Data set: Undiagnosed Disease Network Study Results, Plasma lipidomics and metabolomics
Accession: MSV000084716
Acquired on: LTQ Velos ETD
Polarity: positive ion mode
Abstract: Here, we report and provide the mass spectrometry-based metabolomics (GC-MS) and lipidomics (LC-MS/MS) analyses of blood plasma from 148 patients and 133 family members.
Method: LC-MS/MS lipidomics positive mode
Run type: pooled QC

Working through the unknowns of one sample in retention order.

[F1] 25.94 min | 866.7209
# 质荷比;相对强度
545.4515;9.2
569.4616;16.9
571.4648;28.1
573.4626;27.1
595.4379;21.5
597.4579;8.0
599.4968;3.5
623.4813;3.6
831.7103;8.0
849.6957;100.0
C55H96NO6+; most likely C55H92O6 as [M+NH4]+. No structure assigned. Class: Glycerolipids. A better scan would help confirm this.
Assigned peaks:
  849.6957 C55H93O6+

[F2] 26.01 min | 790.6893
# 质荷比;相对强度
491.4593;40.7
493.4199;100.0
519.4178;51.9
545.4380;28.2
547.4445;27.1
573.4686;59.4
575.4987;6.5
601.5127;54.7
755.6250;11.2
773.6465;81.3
Best ion formula, uncertain: C49H92NO6+. Some main peaks are unassigned, so the spectrum may be mixed.

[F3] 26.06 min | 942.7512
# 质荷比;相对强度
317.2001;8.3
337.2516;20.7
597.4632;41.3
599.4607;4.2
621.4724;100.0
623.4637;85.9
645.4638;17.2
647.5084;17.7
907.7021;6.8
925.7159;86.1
Best ion formula, uncertain: C61H100NO6+. A better scan would help confirm this.
Assigned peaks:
  647.5084 C39H69NO6+•
  623.4637 C40H63O5+
  621.4724 C40H63NO4+•
  597.4632 C42H61O2+
  337.2516 C24H33O+

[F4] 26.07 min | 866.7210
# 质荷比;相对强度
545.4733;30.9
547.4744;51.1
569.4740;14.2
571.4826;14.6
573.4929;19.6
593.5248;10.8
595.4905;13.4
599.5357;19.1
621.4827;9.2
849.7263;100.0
Best ion formula, uncertain: C55H96NO6+.

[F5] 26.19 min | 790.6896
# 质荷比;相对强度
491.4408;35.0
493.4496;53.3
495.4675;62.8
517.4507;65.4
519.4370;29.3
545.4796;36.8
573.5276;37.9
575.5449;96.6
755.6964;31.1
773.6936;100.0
Best ion formula, uncertain: C49H92NO6+.

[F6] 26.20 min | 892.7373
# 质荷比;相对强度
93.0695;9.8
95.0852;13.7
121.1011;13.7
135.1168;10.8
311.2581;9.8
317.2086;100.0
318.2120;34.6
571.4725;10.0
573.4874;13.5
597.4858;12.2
Composition C57H98NO6+; not identified further.

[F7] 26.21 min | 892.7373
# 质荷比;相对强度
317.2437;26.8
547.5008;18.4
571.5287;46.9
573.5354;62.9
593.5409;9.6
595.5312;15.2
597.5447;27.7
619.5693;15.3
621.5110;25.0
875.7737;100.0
Best ion formula, uncertain: C57H98NO6+.

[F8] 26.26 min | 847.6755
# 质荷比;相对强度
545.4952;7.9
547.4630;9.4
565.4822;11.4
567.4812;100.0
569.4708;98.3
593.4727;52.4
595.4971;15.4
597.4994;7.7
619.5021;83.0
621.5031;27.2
Composition C53H92NaO6+; not identified further. A better scan would help confirm this.
